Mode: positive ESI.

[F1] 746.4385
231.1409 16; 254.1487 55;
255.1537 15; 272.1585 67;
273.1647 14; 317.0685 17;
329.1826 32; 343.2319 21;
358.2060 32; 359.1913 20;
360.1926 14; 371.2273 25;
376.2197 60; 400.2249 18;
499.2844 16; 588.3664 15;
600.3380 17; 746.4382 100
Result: Best ion formula, uncertain: C32H60N9O11+. Another ion of the same compound would help confirm this. Retention time: 1.1 min.
Peaks: m/z 343.2319 C14H29N7O3+• | m/z 588.3664 C21H50N9O10+ | m/z 746.4382 C32H60N9O11+ precursor

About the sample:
Species: Homo sapiens
Instrument: maXis
Preparation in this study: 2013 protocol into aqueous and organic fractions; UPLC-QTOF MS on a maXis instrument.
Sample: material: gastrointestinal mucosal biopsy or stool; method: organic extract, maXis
Study: Human dataset
Tags: Human, Gastrointestinal tract
Repository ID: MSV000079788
